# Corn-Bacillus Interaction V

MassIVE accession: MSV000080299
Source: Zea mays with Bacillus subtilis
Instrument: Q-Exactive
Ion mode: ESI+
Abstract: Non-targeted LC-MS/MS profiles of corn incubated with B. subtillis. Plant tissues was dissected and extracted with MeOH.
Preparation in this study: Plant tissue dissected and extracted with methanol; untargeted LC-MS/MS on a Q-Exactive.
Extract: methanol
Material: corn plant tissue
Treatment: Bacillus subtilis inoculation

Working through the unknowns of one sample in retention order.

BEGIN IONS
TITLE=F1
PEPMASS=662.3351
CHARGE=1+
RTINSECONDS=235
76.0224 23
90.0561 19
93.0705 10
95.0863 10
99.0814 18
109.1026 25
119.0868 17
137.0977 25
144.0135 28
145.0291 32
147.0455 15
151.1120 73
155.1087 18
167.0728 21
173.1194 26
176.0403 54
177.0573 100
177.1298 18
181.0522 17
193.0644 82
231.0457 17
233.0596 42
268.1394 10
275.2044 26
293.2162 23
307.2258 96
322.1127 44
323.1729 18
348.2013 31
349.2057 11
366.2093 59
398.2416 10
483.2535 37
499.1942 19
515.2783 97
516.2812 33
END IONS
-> Fragments with one fitting formula: 99.0814 C6H11O+, 95.0863 C7H11+, 93.0705 C7H9+, 90.0561 C3H8NO2+. Formula: undetermined. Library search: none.

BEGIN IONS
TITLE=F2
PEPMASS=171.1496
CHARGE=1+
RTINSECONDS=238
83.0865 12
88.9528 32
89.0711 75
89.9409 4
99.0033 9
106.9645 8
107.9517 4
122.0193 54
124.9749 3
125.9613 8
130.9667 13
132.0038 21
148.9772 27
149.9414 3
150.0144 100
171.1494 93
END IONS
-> Tentative composition C9H19N2O+. The call may need more than this one scan. Much of the strong signal is not assigned to this ion.

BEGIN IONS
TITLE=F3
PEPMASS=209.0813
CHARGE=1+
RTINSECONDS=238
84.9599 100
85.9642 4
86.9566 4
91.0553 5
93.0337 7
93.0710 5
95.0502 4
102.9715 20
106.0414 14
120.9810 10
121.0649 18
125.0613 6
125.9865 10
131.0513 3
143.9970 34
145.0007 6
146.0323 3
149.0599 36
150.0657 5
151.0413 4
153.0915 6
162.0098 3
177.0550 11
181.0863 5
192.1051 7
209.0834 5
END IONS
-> The ion is C11H13O4+. Much of the strong signal is not assigned to this ion.

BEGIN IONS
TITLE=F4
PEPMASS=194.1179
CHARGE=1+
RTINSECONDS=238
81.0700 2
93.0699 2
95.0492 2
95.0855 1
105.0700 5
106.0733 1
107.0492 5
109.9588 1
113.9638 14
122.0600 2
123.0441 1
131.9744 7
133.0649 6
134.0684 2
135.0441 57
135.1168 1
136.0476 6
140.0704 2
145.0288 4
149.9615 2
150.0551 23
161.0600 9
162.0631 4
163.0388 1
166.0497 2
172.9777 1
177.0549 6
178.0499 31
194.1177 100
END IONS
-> Likely formula C11H15NO2 ([M+H]+, ion C11H16NO2+). Estimated probability 0.72.
Peaks:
  194.1177 precursor
  150.0551 C8H8NO2+ loss of C3H8
  140.0704 C7H10NO2+ loss of C4H6
  135.0441 C8H7O2+ loss of C3H9N
  133.0649 C9H9O+ loss of C2H7NO
  107.0492 C7H7O+ loss of C4H9NO
  105.0700 C8H9+ loss of C3H7NO2

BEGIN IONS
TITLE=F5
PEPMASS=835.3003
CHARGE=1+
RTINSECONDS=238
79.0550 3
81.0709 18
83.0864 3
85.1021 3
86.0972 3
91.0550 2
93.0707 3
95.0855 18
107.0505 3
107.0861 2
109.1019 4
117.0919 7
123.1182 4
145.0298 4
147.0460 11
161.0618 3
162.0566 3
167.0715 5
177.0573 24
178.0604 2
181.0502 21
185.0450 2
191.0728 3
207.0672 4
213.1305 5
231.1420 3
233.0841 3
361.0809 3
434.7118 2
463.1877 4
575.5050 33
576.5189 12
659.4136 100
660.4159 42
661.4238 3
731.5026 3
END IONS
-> Fragments with one fitting formula: 117.0919 C6H13O2+, 95.0855 C7H11+, 81.0709 C6H9+. Formula: undetermined. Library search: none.

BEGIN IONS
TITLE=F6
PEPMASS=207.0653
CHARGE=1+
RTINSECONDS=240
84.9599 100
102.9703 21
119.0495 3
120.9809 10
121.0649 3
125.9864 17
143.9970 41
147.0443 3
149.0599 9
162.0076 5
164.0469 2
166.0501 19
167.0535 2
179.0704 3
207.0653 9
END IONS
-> Reads as calcium adduct ion (CaC5H15N2O4+). Estimated probability 0.87.

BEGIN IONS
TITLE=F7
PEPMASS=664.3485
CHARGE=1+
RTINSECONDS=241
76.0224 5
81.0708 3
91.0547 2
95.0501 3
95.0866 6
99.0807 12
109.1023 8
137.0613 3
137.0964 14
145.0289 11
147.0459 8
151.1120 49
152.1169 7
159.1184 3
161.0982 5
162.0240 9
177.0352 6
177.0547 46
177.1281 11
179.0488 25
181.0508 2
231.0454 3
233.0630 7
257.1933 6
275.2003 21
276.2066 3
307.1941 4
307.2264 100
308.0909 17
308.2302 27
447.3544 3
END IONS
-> Fragments with one fitting formula: 109.1023 C8H13+, 95.0866 C7H11+. Formula: undetermined. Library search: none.

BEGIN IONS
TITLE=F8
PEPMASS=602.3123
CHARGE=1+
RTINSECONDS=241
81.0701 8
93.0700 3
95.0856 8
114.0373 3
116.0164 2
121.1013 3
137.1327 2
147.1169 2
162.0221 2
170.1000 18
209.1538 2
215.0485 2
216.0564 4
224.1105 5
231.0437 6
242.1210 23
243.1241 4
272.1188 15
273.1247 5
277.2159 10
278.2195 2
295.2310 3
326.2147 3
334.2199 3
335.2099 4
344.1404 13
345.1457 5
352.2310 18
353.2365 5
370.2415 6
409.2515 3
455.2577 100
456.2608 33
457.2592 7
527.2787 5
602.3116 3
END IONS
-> Tentative composition C28H48N3O9S+. This ion alone may not settle the call. Estimated probability 0.64.
Peaks:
  602.3116 precursor
  527.2787 C26H43N2O7S+ loss of C2H5NO2
  455.2577 C23H39N2O5S+ loss of C5H9NO4
  344.1404 C15H24N2O5S+•
  277.2159 C18H29O2+
  272.1188 C18H14N3+
  242.1210 C12H20NO2S+
  224.1105 C12H18NOS+
  170.1000 C9H16NS+
  95.0856 C7H11+
  81.0701 C6H9+

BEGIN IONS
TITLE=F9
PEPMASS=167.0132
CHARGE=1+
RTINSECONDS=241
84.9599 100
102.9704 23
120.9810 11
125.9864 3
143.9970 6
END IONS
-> Reads as inorganic or metal-containing ion. Estimated probability 0.80.

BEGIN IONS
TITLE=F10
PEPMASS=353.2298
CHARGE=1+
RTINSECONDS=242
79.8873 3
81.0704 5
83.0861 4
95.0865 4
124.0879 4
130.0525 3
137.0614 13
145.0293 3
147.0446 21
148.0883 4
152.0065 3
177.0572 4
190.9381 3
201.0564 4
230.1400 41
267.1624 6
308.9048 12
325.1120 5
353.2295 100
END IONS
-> Tentative composition C18H34NaO5+. The call may need more than this one scan.

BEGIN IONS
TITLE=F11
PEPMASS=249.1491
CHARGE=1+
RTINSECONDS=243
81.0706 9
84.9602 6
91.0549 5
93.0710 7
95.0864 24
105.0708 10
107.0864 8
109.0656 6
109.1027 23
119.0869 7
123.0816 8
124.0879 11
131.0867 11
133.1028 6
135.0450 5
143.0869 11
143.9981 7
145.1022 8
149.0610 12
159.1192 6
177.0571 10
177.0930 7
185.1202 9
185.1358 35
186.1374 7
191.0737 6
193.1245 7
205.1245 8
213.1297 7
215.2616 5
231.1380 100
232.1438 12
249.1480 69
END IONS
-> The ion is C15H21O3+. A better scan would help confirm this. Estimated probability 0.96.
Candidates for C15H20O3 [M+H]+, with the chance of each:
  parthenolide, C=C1C(=O)OC2C1CCC(C)=CCCC1(C)OC21 0.23
  2,3-dihydroaromaticin, C=C1C(=O)OC2CC(C)C3CCC(=O)C3(C)CC12 0.03
  C=C1C(=O)OC2CC3(C)OC4(C)CCC3C4CC12 0.03
  C=C1C(=O)OC2C(=O)C(C)CCC=C(C)CCC12 0.03
  not listed 0.68
Peaks:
  249.1480 precursor
  231.1380 C15H19O2+ loss of H2O
  145.1022 C11H13+ loss of C4H8O3
  135.0450 C8H7O2+ loss of C7H14O
  131.0867 C10H11+ loss of C5H10O3
  123.0816 C8H11O+ loss of C7H10O2
  109.0656 C7H9O+ loss of C8H12O2
  107.0864 C8H11+ loss of C7H10O3
  105.0708 C8H9+ loss of C7H12O3
  95.0864 C7H11+ loss of C8H10O3
  93.0710 C7H9+ loss of C8H12O3
  91.0549 C7H7+ loss of C8H14O3
  81.0706 C6H9+ loss of C9H12O3

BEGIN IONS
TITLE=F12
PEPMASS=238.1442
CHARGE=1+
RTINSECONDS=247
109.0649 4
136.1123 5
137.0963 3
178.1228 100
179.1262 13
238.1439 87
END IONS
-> Likely formula C13H19NO3 ([M+H]+, ion C13H20NO3+). Estimated probability 0.77.
Peaks:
  238.1439 precursor
  178.1228 C11H16NO+ loss of C2H4O2
  136.1123 C9H14N+ loss of C4H6O3
  109.0649 C7H9O+ loss of C6H11NO2

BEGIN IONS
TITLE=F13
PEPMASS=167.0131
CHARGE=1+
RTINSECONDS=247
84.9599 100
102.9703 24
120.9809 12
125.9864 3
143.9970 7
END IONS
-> Reads as inorganic or metal-containing ion. Estimated probability 0.80.

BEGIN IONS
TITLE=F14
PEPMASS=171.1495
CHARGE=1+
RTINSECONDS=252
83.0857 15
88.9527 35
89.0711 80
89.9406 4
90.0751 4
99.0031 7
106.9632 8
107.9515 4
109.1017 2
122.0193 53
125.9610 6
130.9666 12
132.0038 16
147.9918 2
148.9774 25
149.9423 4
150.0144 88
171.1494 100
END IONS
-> Tentative composition C9H19N2O+. The call may need more than this one scan. Much of the strong signal is not assigned to this ion.

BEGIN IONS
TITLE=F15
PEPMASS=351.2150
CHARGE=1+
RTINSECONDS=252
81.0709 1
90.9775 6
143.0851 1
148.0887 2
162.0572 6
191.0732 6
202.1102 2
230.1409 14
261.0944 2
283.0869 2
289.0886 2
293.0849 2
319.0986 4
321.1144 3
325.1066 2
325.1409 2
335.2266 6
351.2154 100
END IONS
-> The ion is C20H31O5+. A better scan would help confirm this.

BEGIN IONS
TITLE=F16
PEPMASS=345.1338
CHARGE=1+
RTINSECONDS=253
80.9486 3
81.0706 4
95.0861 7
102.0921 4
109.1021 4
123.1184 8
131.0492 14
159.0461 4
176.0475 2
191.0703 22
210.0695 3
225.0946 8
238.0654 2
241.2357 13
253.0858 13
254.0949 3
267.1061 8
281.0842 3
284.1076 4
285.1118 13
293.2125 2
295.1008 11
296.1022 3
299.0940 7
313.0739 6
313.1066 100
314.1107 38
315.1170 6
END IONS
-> Losses from the precursor: CH4O to 313.1066, C2H4O2 to 285.1118. Fragments with one fitting formula: 95.0861 C7H11+. Formula: undetermined. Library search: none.
